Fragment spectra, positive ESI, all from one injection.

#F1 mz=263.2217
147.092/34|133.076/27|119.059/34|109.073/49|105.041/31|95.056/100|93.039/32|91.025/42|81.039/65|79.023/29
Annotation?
Tentative composition C14H31O4+. May be an in-source fragment. Much of the strong signal is not assigned to this ion. Elutes at 5.8 min.

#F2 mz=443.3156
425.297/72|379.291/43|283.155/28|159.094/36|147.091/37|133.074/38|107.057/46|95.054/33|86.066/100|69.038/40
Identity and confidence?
Fragments with one fitting formula: 147.091 C9H11N2+. Elutes at 5.8 min.

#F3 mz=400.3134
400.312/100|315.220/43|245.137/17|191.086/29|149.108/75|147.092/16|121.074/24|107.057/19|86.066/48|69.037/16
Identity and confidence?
Fragments with one fitting formula: 147.092 C9H11N2+. Elutes at 6.2 min.

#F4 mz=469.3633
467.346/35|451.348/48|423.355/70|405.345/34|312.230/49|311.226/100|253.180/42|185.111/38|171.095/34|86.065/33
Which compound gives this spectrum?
Losses from the precursor: CH2O2 to 423.355, CH2O2 + H2O to 405.345. Elutes at 6.2 min.

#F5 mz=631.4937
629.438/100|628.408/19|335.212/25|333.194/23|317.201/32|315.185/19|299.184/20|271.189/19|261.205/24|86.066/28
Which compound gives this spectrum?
No annotation. Elutes at 6.2 min.

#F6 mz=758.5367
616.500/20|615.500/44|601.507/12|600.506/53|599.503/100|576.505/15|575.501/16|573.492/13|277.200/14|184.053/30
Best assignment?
No confident match or formula. Elutes at 6.8 min.

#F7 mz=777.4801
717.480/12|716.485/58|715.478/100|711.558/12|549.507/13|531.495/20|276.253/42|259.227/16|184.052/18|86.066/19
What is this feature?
Tentative composition C41H70NaO12+. (p = 0.58). Elutes at 7.1 min.
Candidates for C41H70O12 [M+Na]+, with the chance of each: Mutalomycin, COC1C(C)C(C(C)C2OC3(CCC(C)(C4CCC(C)(C5OC(C6OC(C)(O)C(C)CC6C)CC5C)O4)O3)CC(O)C2C)OC(O)(C(C)C(=O)O)C1C: 0.22 | COC1C(C)C(C(C)C2OC3(CCC(C)(C4CCC(C)(C5CC(C)C(C6OC(C)(O)C(C)CC6C)O5)O4)O3)CC(O)C2C)OC(O)(C(C)C(=O)O)C1C: 0.05 | none of these: 0.73
Assigned peaks: 716.485 C40H69NaO9+• | 715.478 C40H68NaO9+ | 259.227 C15H31O3+ | 184.052 C12H8O2+•

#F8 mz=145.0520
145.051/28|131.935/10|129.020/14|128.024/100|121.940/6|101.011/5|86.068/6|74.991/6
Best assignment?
Tentative formulas, best first: C7H5N4+ (score 0.93, explains 52%). Elutes at 7.2 min.

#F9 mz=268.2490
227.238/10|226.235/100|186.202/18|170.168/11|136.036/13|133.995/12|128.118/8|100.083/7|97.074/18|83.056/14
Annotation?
Fragments with one fitting formula: 128.118 C6H14N3+. Elutes at 9.2 min.

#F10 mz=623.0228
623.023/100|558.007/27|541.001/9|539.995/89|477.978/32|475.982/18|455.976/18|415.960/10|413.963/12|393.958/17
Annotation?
Reads as inorganic or metal-containing ion. (p = 0.80). Elutes at 10.0 min.

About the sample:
Organism listed for the study: Several mushrooms species
Acquired on: impact HD
Study design: Wild mushroom fruiting bodies collected at a regional mushroom festival were profiled by untargeted LC-MS/MS to catalogue their metabolites. Samples are many different species with no treatment groups; blanks and QC runs are included.
Sample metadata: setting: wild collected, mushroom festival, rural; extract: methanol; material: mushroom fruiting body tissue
Data set: Mount Pisgah Mushrooms 2019 Samples
MassIVE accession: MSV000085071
